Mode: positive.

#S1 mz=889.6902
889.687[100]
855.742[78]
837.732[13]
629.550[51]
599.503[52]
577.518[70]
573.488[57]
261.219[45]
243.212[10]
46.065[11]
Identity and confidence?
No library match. Formula: undetermined. Small ions: 46.065 C2H8N+.

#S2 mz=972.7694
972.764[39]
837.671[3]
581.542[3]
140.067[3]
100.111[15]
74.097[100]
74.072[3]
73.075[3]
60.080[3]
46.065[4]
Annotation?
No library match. Formula: undetermined. Small ions: 100.111 C6H14N+, 74.097 C4H12N+.

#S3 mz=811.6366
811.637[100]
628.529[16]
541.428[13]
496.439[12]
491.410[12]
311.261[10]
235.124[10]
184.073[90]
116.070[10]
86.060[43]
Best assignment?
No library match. Formula: undetermined. Small ions: 116.070 C5H10NO2+, 86.060 C4H8NO+.

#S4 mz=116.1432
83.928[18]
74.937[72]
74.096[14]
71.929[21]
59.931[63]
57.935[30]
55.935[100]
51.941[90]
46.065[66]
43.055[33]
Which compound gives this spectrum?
Tentative composition C7H18N+. This spectrum alone may not be enough to confirm it. Much of the strong signal is not assigned to this ion.

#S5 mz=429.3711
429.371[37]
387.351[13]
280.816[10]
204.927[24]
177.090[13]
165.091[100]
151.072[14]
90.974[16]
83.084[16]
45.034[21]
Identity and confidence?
Tentative composition C29H49O2+. This spectrum alone may not be enough to confirm it.
Ranked candidates for C29H48O2 [M+H]+: CCC(CCC(C)C1CCC2C3C(=O)C=C4CC(O)CCC4(C)C3CCC12C)C(C)C, p=22%; Stigmastane-3,6-dione, CCC(CCC(C)C1CCC2C3CC(=O)C4CC(=O)CCC4(C)C3CCC12C)C(C)C, p=3%; CCC(CCC(C)C1CCC2C3C(C=O)=C4CC(O)CCC4(C)C3CCC12C)C(C)C, p=3%; not listed, p=72%
Peak assignments: 429.371 precursor; 177.090 C11H13O2+; 165.091 C10H13O2+; 83.084 C6H11+; 45.034 C2H5O+

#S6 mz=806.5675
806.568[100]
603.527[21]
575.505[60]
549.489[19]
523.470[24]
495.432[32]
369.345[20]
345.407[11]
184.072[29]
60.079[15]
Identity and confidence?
A weak lead: PC 38:6, C46H80NO8P, [M+H]+.
Peak assignments: 806.568 precursor; 575.505 C37H67O4+; 549.489 C35H65O4+; 523.470 C33H63O4+; 184.072 C5H15NO4P+

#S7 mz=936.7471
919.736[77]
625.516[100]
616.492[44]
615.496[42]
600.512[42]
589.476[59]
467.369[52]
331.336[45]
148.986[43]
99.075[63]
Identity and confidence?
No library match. Formula: undetermined.

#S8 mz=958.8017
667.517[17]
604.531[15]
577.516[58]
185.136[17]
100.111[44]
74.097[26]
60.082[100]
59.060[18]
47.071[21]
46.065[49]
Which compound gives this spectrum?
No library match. Formula: undetermined. Small ions: 74.097 C4H12N+, 59.060 C2H7N2+, 46.065 C2H8N+.

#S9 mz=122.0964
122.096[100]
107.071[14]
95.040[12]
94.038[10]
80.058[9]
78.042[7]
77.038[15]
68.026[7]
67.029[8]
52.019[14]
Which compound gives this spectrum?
Composition C8H12N+; not identified further.

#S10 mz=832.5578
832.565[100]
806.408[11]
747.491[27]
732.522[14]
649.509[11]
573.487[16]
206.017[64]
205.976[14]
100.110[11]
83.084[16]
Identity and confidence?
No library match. Formula: undetermined.

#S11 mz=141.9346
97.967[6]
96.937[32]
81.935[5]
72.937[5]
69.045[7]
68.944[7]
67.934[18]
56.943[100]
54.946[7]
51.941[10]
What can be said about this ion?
Reads as inorganic or metal-containing ion.

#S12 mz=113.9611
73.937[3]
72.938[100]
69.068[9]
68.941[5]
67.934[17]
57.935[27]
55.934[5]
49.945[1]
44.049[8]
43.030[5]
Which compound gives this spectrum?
Reads as inorganic or metal-containing ion.

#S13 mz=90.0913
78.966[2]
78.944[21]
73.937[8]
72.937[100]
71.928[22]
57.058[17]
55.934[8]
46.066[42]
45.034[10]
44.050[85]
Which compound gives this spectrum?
Ion C4H12NO+, likely [M+H]+ of C4H11NO; structure open.
Ranked candidates for C4H11NO [M+H]+: 2-(ethylamino)ethanol, CCNCCO, p=34%; Dimethylethanolamine, CN(C)CCO, p=19%; not listed, p=47%
Peak assignments: 46.066 C2H8N+ (C2H4O lost); 45.034 C2H5O+ (C2H7N lost); 44.050 C2H6N+ (C2H6O lost)

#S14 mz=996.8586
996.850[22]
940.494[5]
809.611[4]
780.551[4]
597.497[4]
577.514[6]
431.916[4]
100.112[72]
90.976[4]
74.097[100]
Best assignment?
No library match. Formula: undetermined. Small ions: 100.112 C6H14N+, 74.097 C4H12N+.

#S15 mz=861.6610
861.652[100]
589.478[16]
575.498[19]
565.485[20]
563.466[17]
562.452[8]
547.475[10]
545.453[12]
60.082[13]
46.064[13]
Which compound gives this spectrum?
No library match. Formula: undetermined. Small ions: 60.082 C3H10N+, 46.064 C2H8N+.

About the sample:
Organism: Homo sapiens
MS platform: 6545 Q-TOF LC/MS
Dataset: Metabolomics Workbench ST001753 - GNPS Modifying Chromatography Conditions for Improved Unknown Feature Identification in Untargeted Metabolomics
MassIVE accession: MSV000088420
